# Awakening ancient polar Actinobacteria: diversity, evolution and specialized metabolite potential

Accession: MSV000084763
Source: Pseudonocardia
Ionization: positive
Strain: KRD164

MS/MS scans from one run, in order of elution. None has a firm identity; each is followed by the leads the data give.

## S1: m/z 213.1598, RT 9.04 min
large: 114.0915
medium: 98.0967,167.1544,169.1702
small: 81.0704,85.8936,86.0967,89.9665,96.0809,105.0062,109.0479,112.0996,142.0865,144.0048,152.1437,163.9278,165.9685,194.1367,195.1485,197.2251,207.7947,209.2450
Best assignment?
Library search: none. Tentative formulas, best first: C11H21N2O2+ 0.75. Under C11H21N2O2+: assigned ions: 169.1702 C10H21N2+, 167.1544 C10H19N2+, 142.0865 C7H12NO2+, 114.0915 C6H12NO+, 98.0967 C6H12N+, 86.0967 C5H12N+. Precursor loses CO2 to 169.1702, CH2O2 to 167.1544.

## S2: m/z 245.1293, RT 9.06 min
large: 120.0809 [C8H10N+],217.1333 [C13H17N2O+ (CO lost)]
small: 88.0987,117.8510,121.0840,125.9122,143.8770,165.9815,166.0075,171.2099,181.0975 [C9H13N2O2+ (C5H4 lost)],201.7672,203.0219,203.0809,207.7952,218.1368
Best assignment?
Ion C14H17N2O2+, likely [M+H]+ of C14H16N2O2; structure open. This scan alone may not settle the call. Estimated probability 0.78.
Chance of each structure for C14H16N2O2 [M+H]+: cyclo(L-Phe-D-Pro), O=C1NC(Cc2ccccc2)C(=O)N2CCCC12 (0.27) | CC1C(=O)N2CCCC2C(=O)N1c1ccccc1 (0.05) | something else (0.68)

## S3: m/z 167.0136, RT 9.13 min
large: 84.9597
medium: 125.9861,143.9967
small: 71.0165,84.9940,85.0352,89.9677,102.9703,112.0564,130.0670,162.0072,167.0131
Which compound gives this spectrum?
Reads as inorganic or metal-containing ion. Estimated probability 0.80.

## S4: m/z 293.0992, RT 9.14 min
large: 160.0603 [C6H10NO4+]
medium: 132.0655 [C5H10NO3+]
small: 95.9675,118.1577,131.0700,161.0640,166.0863 [C9H12NO2+],191.8801,205.1368,207.8049,213.1931,234.9267,247.0925 [C9H15N2O6+ (CH2O2 lost)],274.3449,284.0657
Which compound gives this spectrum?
Likely EDTA, O=C(O)CN(CCN(CC(=O)O)CC(=O)O)CC(=O)O or a close isomer (C10H16N2O8, [M+H]+). Estimated probability 0.82.
Chance of each structure for C10H16N2O8 [M+H]+: EDTA, O=C(O)CN(CCN(CC(=O)O)CC(=O)O)CC(=O)O (0.46) | something else (0.54)

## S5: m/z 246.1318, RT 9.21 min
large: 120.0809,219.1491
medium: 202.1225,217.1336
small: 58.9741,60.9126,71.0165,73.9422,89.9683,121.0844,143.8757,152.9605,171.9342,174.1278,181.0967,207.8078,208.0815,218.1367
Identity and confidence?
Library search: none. Formula: undetermined. Small ions: 174.1278 C12H16N+, 120.0809 C8H10N+.

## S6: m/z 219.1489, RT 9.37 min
large: 120.0808 [C8H10N+ (C5H9NO lost)],174.1277 [C12H16N+ (CH3NO lost)]
small: 51.0378,55.9849,56.9629,72.0809,78.8755,89.9676,94.0957,104.0886,113.8731,119.9462,120.1452,123.9313,144.0926,148.1014,155.1224,165.9671,173.9960,174.0578,175.1310,207.8041
Annotation?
Tentative composition C13H19N2O+. Class: Carboxylic acids and derivatives. This scan alone may not settle the call. Estimated probability 0.89.
Chance of each structure: 3-benzyl-6,6-dimethylpiperazin-2-one, CC1(C)CNC(Cc2ccccc2)C(=O)N1 as [M+H]+ (0.12) | 2-[(2-hydroxy-2-phenylethyl)amino]-3-methylbutanamide, CC(C)C(NCC(O)c1ccccc1)C(N)=O as [M+H-H2O]+ (0.03) | something else (0.85)

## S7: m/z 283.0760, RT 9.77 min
large: 120.0445 [C7H6NO+],138.0550 [C7H8NO2+]
medium: 219.1126 [C12H15N2O2+ (O2S lost)]
small: 71.0165,89.0138,89.9670,118.0324 [C4H8NOS+],124.8588,146.0270 [C5H8NO2S+],163.0502 [C8H7N2O2+],175.1504,193.0298,207.8053,209.0766,220.1164,225.7969,227.7725,229.7726,236.1383,257.2461,259.0111,271.8559
Identity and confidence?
Ion C12H15N2O4S+, likely [M+H]+ of C12H14N2O4S; structure open. Estimated probability 0.84.

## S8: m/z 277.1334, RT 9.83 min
large: 220.1119 [C16H14N+ (C2H3NO lost)]
small: 89.9675,106.0049,112.8544,125.9144,128.1237,155.0628,156.1592,161.1575,176.0031,221.1158,222.9639,242.0953,251.1134,255.2218,256.9258,257.2368,257.2993,259.2719,263.0197
What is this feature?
Tentative composition C18H17N2O+. This scan alone may not settle the call. Estimated probability 0.73.

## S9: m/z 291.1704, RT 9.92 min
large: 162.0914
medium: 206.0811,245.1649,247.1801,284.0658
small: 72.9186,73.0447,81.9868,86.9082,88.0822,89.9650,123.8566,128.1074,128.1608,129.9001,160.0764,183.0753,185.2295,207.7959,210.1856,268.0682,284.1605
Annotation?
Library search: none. Tentative formulas, best first: C16H23N2O3+ 0.34. Precursor loses CO2 to 247.1801, CH2O2 to 245.1649. Small ions: 128.1074 C7H14NO+.

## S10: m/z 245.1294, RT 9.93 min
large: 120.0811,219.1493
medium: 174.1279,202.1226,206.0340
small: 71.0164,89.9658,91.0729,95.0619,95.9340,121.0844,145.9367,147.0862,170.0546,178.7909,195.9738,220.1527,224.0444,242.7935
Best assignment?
Composition C14H17N2O2+; not identified further. This scan alone may not settle the call. Some main peaks are unassigned, so the spectrum may be mixed.

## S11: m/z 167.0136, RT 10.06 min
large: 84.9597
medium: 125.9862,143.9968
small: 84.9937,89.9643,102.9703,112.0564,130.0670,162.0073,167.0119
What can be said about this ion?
Reads as inorganic or metal-containing ion. Estimated probability 0.80.

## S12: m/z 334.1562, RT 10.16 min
large: 130.0652 [C9H8N+],205.0972 [C11H13N2O2+],217.0970 [C12H13N2O2+]
medium: 188.0706 [C11H10NO2+]
small: 94.0024,111.1191,122.1475,125.9193,144.0808 [C10H10N+],144.9128,207.7976,228.1840,231.0585,250.0141,284.0663,290.2685,329.7813
What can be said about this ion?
Likely O=C(O)C(Cc1c[nH]c2ccccc12)NCc1c[nH]c2ccccc12 or a close isomer (C20H19N3O2, [M+H]+). Estimated probability 0.75.
Chance of each structure for C20H19N3O2 [M+H]+: O=C(O)C(Cc1c[nH]c2ccccc12)NCc1c[nH]c2ccccc12 (0.41) | something else (0.59)

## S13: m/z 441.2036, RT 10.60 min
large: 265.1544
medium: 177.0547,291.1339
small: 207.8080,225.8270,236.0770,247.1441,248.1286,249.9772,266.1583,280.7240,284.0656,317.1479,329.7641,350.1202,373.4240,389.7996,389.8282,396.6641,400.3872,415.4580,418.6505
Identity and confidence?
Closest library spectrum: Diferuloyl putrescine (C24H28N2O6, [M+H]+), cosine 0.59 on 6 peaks; too weak to name it. Formula: undetermined.

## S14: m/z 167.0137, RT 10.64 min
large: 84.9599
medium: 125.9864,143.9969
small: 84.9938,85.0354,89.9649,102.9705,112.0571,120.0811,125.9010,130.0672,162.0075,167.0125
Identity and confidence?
Reads as inorganic or metal-containing ion. Estimated probability 0.80.

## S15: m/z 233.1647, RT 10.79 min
large: 120.0809 [C8H10N+],188.1434 [C13H18N+ (CH3NO lost)]
small: 52.9401,64.0443,75.0315,78.0918,86.0966 [C5H12N+],92.1193,97.9340,113.1012,143.8720,144.8457,155.0167,165.1022 [C9H13N2O+ (C5H8 lost)],165.9228,171.1794,189.1467,207.8069,227.8049,229.7543
Identity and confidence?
Tentative composition C14H21N2O+. This spectrum alone may not be enough to confirm it. Estimated probability 0.63.

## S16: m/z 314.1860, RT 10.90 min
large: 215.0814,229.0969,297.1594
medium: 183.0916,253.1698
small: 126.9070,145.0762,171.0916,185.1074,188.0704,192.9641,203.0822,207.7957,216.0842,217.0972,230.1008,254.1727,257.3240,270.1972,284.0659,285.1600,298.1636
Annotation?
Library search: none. Formula: undetermined. Precursor loses NH3 to 297.1594. Small ions: 171.0916 C11H11N2+, 145.0762 C9H9N2+.

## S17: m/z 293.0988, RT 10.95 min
large: 160.0606 [C6H10NO4+]
medium: 132.0657 [C5H10NO3+]
small: 74.9239,89.9665,110.9628,119.9574,161.0637,161.9166,165.9672,207.8093,224.7786,224.9727,230.2471,247.0933 [C9H15N2O6+ (CH2O2 lost)],256.9156,257.3209,274.2735,284.0655,288.7697
Identity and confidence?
Tentative composition C10H17N2O8+. This spectrum alone may not be enough to confirm it. Estimated probability 0.63.
Chance of each structure for C10H16N2O8 [M+H]+: EDTA, O=C(O)CN(CCN(CC(=O)O)CC(=O)O)CC(=O)O (0.42) | something else (0.58)

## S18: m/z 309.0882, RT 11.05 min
large: 263.0811 [C16H11N2O2+ (CH2O2 lost)],281.0916 [C16H13N2O3+ (CO lost)]
small: 264.0847,281.2975,282.0951,284.0650,304.1078,309.0863 [C17H13N2O4+ (precursor)]
Annotation?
Likely Flazin, O=C(O)c1cc2c([nH]c3ccccc32)c(-c2ccc(CO)o2)n1 (C17H12N2O4, [M+H]+). Estimated probability 0.76.
Chance of each structure for C17H12N2O4 [M+H]+: Flazin, O=C(O)c1cc2c([nH]c3ccccc32)c(-c2ccc(CO)o2)n1 (0.76) | something else (0.24)

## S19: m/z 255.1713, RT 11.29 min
large: 227.1752 [C12H23N2O2+ (CO lost)]
medium: 128.1071 [C7H14NO+],228.1018
small: 98.0965,100.1124,129.1104,210.0912,228.1786
Annotation?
Tentative composition C13H23N2O3+. Class: Carboxylic acids and derivatives. Estimated probability 0.73.

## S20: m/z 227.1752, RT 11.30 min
large: 128.1071 [C7H14NO+ (C5H9NO lost)]
medium: 98.0966 [C6H12N+],181.1700 [C11H21N2+ (CH2O2 lost)],182.0965,183.1857 [C11H23N2+ (CO2 lost)]
small: 60.0445,81.0701,86.0964,89.9667,100.1123 [C6H14N+],101.0767,110.0964,111.0916,114.0915,126.1152,142.0868,144.1019,166.1585,169.0636,178.9810,207.8060,210.1481
Identity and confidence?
Ion C12H23N2O2+, likely [M+H]+ of C12H22N2O2; structure open. Estimated probability 0.80.

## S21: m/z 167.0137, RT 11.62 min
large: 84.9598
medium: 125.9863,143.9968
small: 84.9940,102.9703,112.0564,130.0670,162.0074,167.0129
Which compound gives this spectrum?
Reads as inorganic or metal-containing ion. Estimated probability 0.80.

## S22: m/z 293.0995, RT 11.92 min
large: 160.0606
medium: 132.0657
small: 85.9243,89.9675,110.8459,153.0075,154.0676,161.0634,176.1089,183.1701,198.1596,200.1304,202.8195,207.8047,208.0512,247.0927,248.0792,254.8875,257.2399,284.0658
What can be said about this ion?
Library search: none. Formula: undetermined. Precursor loses CH2O2 to 247.0927. Small ions: 132.0657 C5H10NO3+.
